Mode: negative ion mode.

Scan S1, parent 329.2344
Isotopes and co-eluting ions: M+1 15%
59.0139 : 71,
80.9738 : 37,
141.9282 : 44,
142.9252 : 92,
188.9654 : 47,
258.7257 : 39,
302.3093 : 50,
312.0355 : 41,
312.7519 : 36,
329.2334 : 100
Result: Tentative composition C18H33O5-. A better scan would help confirm this. Some main peaks are unassigned, so the spectrum may be mixed. Elutes at 12.8 min. Energy setting: 40.

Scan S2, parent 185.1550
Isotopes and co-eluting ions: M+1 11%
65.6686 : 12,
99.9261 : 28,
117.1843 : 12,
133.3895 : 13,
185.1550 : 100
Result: The ion is C11H21O2-. A better scan would help confirm this. Elutes at 12.8 min. Energy setting: 40.

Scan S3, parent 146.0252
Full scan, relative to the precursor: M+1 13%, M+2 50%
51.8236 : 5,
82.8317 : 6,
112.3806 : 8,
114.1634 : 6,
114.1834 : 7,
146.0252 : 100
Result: Tentative composition C8H4NO2-. A better scan would help confirm this. Elutes at 12.9 min. Energy setting: 40.

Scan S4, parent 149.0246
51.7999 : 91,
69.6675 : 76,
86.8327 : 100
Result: Tentative composition C8H5O3-. A better scan would help confirm this. Some main peaks are unassigned, so the spectrum may be mixed. Elutes at 12.9 min. Energy setting: 40.

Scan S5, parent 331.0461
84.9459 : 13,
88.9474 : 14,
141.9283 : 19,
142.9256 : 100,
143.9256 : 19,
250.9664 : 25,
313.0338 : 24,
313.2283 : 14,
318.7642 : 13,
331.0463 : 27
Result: Likely inorganic or metal-containing ion. Confidence 0.80. The spectrum may be mixed. Elutes at 12.9 min. Energy setting: 40.

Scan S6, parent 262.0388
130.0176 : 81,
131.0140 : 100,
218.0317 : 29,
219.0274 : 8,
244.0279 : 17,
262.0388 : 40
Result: Likely metal adduct ion. Confidence 0.60. Elutes at 12.9 min. Energy setting: 40.

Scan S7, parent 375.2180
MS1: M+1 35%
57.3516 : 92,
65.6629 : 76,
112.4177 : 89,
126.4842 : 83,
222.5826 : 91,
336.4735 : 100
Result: Tentative composition C22H31O5-. A better scan would help confirm this. Some main peaks are unassigned, so the spectrum may be mixed. Elutes at 12.9 min. Energy setting: 40.

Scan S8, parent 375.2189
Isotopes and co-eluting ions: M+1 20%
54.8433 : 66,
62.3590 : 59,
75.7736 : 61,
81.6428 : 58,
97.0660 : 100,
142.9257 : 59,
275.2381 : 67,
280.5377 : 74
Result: Tentative composition C22H31O5-. Some main peaks are unassigned, so the spectrum may be mixed. Elutes at 12.9 min. Energy setting: 40.

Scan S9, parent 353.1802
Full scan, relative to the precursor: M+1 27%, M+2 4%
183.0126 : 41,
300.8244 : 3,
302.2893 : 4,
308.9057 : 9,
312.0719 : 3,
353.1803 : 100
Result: Tentative composition C19H29O4S-. Confidence 0.50. Elutes at 12.9 min. Energy setting: 40.
Peak formulas, by exact mass: 183.0126 = C8H7O3S- (C11H22O lost) | 353.1803 = C19H29O4S- (precursor)

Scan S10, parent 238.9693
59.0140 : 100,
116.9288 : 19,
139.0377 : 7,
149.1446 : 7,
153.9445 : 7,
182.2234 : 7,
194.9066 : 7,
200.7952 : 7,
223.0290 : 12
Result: Candidate ion formulas, none certain: C6H7O6S2-, score 0.18. The spectrum may be mixed. Elutes at 12.9 min. Energy setting: 40.

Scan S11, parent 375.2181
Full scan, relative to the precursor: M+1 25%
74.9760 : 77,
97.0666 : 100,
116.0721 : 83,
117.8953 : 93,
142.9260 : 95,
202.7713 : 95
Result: Tentative composition C22H31O5-. A better scan would help confirm this. Some main peaks are unassigned, so the spectrum may be mixed. Elutes at 12.9 min. Energy setting: 40.

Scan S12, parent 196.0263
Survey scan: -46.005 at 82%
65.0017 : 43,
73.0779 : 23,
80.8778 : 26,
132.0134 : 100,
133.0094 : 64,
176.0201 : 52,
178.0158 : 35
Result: Precursor loses H2O to 178.0158, HF to 176.0201. Elutes at 12.9 min. Energy setting: 40.

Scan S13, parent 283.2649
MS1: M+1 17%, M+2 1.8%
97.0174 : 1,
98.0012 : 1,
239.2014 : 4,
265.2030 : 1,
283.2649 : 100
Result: Ion C18H35O2-, likely [M-H]- of C18H36O2; structure open. Likely class: Fatty Acyls. Confidence 0.98. Elutes at 12.9 min. Energy setting: 40.
Possible structures for C18H36O2 [M-H]- (probability): stearic acid, CCCCCCCCCCCCCCCCCC(=O)O: 0.13 | 7-methyl-2-(3-methylhexyl)decanoic acid, CCCC(C)CCCCC(CCC(C)CCC)C(=O)O: 0.03 | other: 0.84
Peak formulas, by exact mass: 239.2014 = C15H27O2- (C3H8 lost) | 283.2649 = C18H35O2- (precursor)

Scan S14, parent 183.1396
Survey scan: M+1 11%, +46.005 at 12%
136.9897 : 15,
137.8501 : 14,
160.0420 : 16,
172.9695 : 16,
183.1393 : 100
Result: The ion is C11H19O2-. Elutes at 13.0 min. Energy setting: 40.

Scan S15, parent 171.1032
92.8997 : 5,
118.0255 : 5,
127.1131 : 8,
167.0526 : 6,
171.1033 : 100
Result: The ion is C9H15O3-. The spectrum may be mixed. Elutes at 13.0 min. Energy setting: 40.

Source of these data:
Organism: Mus musculus
Acquired on: Thermo Q Exactive HF hybrid Orbitrap
Preparation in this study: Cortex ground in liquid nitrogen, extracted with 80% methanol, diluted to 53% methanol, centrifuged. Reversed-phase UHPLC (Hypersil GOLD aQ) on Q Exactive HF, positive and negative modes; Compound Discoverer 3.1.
Run details: strain: FVB129 (wild-type control for FMR1); material: anterior cingulate cortex; genotype: wild type; sample source: Anterior Cingulate Cortex; treatment: WT
Project: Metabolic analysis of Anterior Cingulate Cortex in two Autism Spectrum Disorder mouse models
